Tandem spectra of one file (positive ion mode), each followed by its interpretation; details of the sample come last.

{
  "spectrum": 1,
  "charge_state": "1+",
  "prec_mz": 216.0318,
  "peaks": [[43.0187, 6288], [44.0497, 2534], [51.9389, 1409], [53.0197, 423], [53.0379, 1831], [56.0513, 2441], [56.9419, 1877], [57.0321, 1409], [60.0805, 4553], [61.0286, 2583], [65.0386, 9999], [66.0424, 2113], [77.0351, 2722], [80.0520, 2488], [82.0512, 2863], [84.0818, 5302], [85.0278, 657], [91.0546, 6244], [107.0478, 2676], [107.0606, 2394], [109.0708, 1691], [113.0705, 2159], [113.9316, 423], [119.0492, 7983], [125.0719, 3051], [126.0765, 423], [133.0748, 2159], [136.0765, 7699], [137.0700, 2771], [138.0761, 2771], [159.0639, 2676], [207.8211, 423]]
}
Best ion formula, uncertain: C8H10NO4S+. It comes off at 243 s. Collision energy 20.

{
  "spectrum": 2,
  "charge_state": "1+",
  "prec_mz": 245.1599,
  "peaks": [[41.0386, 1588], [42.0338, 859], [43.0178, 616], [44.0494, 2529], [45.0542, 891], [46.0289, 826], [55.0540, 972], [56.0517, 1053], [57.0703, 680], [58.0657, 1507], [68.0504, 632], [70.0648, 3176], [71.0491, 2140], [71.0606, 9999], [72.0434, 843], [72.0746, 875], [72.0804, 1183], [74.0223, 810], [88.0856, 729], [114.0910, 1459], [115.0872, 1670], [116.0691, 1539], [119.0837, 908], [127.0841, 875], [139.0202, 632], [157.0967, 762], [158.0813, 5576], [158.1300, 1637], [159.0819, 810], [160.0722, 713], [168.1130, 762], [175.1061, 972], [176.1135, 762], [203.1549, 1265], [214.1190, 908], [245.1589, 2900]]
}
Likely formula C10H20N4O3 ([M+H]+, ion C10H21N4O3+). It comes off at 243 s. Collision energy 20.
Peaks: m/z 41.0386 C3H5+; m/z 42.0338 C2H4N+; m/z 43.0178 C2H3O+; m/z 44.0494 C2H6N+; m/z 46.0289 CH4NO+; m/z 55.0540 C4H7+; m/z 57.0703 C4H9+; m/z 58.0657 C3H8N+; m/z 70.0648 C4H8N+; m/z 71.0491 C4H7O+; m/z 71.0606 C3H7N2+; m/z 72.0434 C3H6NO+; m/z 72.0804 C4H10N+; m/z 114.0910 C6H12NO+; m/z 157.0967 C7H13N2O2+; m/z 158.0813 C7H12NO3+; m/z 168.1130 C8H14N3O+; m/z 175.1061 C7H15N2O3+; m/z 245.1589 C10H21N4O3+ (precursor)
Chance of each structure for C10H20N4O3 [M+H]+: CN=C(NC)NCCCC(NC(C)=O)C(=O)O (in silico) (0.21); something else (0.79)

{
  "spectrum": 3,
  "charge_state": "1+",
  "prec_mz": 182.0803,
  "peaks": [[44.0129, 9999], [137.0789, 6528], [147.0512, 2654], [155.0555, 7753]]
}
The ion is C9H12NO3+. Some main peaks are unassigned, so the spectrum may be mixed. It comes off at 244 s. Collision energy 20.

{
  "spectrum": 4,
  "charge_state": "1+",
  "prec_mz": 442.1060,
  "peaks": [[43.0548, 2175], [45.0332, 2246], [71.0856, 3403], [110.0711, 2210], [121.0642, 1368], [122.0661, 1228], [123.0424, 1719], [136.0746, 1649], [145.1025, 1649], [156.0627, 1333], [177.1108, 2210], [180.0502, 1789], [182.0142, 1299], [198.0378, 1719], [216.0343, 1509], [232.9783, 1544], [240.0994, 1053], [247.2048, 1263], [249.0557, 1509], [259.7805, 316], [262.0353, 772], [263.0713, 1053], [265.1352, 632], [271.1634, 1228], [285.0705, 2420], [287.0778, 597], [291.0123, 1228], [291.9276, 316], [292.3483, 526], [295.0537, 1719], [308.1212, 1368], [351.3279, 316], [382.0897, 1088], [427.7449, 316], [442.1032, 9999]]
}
By mass alone: 121.0642 C8H9O+, 110.0711 C5H8N3+, 71.0856 C5H11+, 45.0332 C2H5O+. It comes off at 244 s. Collision energy 20.

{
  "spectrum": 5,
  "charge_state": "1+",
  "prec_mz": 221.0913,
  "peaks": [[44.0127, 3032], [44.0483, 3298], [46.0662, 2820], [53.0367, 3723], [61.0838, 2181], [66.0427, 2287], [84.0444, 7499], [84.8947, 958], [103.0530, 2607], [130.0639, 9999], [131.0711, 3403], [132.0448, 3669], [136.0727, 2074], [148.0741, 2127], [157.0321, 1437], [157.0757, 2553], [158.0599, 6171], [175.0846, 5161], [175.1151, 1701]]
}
Best ion formula, uncertain: C11H13N2O3+. It comes off at 244 s. Collision energy 20.
Peaks: m/z 44.0127 CH2NO+; m/z 84.0444 C4H6NO+; m/z 103.0530 C8H7+; m/z 130.0639 C9H8N+; m/z 132.0448 C8H6NO+; m/z 148.0741 C9H10NO+; m/z 157.0757 C10H9N2+; m/z 158.0599 C10H8NO+
Chance of each structure for C11H12N2O3 [M+H]+: 2-hydroxy-tryptophan, NC(Cc1c(O)[nH]c2ccccc12)C(=O)O (0.21); Oxindolylalanine, NC(CC1C(=O)Nc2ccccc21)C(=O)O (0.07); 2-amino-3-(5-oxo-2,3-dihydroindol-3-yl)propanoic acid, NC(CC1CN=C2C=CC(=O)C=C21)C(=O)O (0.05); something else (0.67)

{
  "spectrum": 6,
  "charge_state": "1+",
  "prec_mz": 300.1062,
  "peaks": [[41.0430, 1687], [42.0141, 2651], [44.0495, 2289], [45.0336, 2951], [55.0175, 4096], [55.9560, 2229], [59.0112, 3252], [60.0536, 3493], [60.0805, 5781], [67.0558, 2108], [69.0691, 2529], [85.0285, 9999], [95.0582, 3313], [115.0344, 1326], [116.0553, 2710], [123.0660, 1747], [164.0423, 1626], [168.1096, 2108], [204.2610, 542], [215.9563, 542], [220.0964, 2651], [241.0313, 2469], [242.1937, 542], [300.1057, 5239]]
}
Best ion formula, uncertain: C13H18NO7+. This scan alone may not settle the call. It comes off at 244 s. Collision energy 20.

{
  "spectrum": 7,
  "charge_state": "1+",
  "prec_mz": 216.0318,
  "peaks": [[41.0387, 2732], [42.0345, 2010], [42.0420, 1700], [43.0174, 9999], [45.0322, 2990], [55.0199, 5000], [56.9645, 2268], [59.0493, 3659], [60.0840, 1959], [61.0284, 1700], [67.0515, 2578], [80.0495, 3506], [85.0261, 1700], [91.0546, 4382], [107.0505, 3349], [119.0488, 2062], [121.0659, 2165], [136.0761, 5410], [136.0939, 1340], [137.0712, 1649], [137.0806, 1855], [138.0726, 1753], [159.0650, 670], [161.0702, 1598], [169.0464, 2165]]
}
Precursor loses SO3 to 136.0761. By mass alone: 80.0495 C5H6N+, 61.0284 C2H5O2+, 59.0493 C3H7O+, 43.0174 C2H3O+, 41.0387 C3H5+. It comes off at 244 s. Collision energy 20.

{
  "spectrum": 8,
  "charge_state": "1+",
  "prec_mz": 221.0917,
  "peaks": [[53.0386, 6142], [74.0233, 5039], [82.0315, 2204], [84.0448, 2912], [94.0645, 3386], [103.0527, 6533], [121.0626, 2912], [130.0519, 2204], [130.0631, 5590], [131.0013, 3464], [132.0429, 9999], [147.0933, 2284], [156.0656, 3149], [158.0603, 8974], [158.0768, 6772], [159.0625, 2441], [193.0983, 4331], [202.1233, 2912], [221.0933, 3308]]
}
Likely formula C11H12N2O3 ([M+H]+, ion C11H13N2O3+). Class: Indoles and derivatives. This scan alone may not settle the call. It comes off at 244 s. Collision energy 20.
Peaks: m/z 53.0386 C4H5+; m/z 74.0233 C2H4NO2+; m/z 84.0448 C4H6NO+; m/z 94.0645 C6H8N+; m/z 130.0519 C8H6N2+•; m/z 132.0429 C8H6NO+; m/z 156.0656 C7H10NO3+; m/z 158.0603 C10H8NO+; m/z 221.0933 C11H13N2O3+ (precursor)
Chance of each structure for C11H12N2O3 [M+H]+: Oxindolylalanine, NC(CC1C(=O)Nc2ccccc21)C(=O)O (0.35); 2-amino-3-(3-hydroxyindol-3-yl)propanoic acid, NC(CC1(O)C=Nc2ccccc21)C(=O)O (0.05); 2-(3-amino-2-oxo-3,4-dihydro-1H-quinolin-4-yl)acetic acid, NC1C(=O)Nc2ccccc2C1CC(=O)O (0.04); something else (0.56)

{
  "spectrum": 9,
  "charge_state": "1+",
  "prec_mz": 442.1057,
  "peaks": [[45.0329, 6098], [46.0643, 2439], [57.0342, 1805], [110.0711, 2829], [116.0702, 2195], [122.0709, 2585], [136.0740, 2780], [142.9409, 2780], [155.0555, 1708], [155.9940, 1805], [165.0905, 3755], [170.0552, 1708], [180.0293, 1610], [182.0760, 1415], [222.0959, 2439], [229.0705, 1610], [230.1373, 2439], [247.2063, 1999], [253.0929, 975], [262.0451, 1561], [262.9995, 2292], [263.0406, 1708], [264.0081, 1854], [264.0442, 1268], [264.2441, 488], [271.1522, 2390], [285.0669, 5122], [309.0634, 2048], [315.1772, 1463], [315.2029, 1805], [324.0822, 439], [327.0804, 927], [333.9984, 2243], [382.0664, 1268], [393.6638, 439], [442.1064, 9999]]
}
By mass alone: 170.0552 C6H8N3O3+, 122.0709 C6H8N3+, 116.0702 C5H10NO2+, 110.0711 C5H8N3+, 45.0329 C2H5O+. It comes off at 244 s. Collision energy 20.

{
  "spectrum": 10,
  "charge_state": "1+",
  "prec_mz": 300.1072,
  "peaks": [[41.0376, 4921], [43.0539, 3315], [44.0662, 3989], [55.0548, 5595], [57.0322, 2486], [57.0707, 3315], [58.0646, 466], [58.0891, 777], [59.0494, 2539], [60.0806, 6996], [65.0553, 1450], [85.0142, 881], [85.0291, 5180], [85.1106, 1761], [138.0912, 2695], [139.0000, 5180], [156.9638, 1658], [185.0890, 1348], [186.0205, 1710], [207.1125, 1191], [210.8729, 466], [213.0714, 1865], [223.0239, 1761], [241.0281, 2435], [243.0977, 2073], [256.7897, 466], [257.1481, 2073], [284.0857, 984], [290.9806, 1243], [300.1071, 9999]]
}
Best ion formula, uncertain: C13H18NO7+. This scan alone may not settle the call. It comes off at 244 s. Collision energy 20.

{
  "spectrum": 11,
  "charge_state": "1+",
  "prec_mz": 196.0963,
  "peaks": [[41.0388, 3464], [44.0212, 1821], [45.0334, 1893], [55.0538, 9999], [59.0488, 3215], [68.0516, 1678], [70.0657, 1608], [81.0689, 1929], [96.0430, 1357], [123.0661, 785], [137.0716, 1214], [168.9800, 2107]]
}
Best ion formula, uncertain: C10H14NO3+. It comes off at 244 s. Collision energy 20.
Peaks: m/z 41.0388 C3H5+; m/z 45.0334 C2H5O+; m/z 55.0538 C4H7+; m/z 59.0488 C3H7O+; m/z 70.0657 C4H8N+; m/z 81.0689 C6H9+

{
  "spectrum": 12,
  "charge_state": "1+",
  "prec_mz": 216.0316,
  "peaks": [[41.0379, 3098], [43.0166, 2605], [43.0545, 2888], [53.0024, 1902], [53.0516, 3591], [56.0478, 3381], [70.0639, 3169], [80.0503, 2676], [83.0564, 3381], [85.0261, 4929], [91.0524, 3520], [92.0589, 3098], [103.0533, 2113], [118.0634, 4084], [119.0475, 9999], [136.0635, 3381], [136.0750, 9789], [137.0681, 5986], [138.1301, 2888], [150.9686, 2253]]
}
Precursor loses SO3 to 136.0750. By mass alone: 136.0750 C8H10NO+, 43.0545 C3H7+, 41.0379 C3H5+. It comes off at 245 s. Collision energy 20.

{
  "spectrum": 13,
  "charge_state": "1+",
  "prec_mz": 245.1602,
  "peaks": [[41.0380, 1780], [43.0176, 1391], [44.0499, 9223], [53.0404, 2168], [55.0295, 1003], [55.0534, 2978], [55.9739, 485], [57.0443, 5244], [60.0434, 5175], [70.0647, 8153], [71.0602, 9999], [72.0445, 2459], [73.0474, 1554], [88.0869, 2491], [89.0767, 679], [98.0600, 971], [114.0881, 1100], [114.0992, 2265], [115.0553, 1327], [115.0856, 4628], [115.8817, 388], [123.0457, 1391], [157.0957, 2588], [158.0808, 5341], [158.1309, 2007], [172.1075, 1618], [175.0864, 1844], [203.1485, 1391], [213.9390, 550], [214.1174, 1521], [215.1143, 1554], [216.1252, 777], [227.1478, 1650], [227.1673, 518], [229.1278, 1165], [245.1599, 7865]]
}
Best ion formula, uncertain: C10H21N4O3+. Class: Carboxylic acids and derivatives. It comes off at 245 s. Collision energy 20.
Peaks: m/z 41.0380 C3H5+; m/z 43.0176 C2H3O+; m/z 44.0499 C2H6N+; m/z 55.0295 C2H3N2+; m/z 55.0534 C4H7+; m/z 57.0443 C2H5N2+; m/z 60.0434 C2H6NO+; m/z 70.0647 C4H8N+; m/z 71.0602 C3H7N2+; m/z 72.0445 C3H6NO+; m/z 88.0869 C3H10N3+; m/z 98.0600 C5H8NO+; m/z 115.0856 C5H11N2O+; m/z 157.0957 C7H13N2O2+; m/z 158.0808 C7H12NO3+; m/z 172.1075 C7H14N3O2+; m/z 203.1485 C8H19N4O2+; m/z 214.1174 C9H16N3O3+; m/z 229.1278 C9H17N4O3+; m/z 245.1599 C10H21N4O3+ (precursor)

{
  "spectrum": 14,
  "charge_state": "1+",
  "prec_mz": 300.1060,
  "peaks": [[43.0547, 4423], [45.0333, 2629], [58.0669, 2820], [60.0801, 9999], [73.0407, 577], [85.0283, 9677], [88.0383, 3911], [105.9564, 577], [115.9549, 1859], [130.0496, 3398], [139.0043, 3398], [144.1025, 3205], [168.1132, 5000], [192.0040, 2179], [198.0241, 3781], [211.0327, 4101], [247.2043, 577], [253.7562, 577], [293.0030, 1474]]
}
Best ion formula, uncertain: C13H18NO7+. This scan alone may not settle the call. It comes off at 245 s. Collision energy 20.
Peaks: m/z 43.0547 C3H7+; m/z 45.0333 C2H5O+; m/z 60.0801 C3H10N+; m/z 85.0283 C4H5O2+; m/z 88.0383 C3H6NO2+; m/z 130.0496 C5H8NO3+

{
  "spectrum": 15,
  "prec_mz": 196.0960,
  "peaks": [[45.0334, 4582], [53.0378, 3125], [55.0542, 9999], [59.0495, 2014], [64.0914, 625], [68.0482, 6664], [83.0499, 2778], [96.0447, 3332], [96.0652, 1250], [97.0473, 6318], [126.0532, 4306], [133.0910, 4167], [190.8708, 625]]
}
Best ion formula, uncertain: C10H14NO3+. It comes off at 245 s. Collision energy 20.

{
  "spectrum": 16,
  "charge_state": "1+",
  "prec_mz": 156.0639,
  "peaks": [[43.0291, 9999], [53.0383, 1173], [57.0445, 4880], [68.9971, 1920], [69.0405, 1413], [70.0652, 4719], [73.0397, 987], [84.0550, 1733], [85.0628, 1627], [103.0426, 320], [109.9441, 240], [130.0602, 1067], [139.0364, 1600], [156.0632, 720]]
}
Precursor loses NH3 to 139.0364. By mass alone: 84.0550 C3H6N3+, 70.0652 C4H8N+, 53.0383 C4H5+. It comes off at 245 s. Collision energy 20.

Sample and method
Organism: Homo sapiens
MS platform: Bruker TIMS tof MS
Study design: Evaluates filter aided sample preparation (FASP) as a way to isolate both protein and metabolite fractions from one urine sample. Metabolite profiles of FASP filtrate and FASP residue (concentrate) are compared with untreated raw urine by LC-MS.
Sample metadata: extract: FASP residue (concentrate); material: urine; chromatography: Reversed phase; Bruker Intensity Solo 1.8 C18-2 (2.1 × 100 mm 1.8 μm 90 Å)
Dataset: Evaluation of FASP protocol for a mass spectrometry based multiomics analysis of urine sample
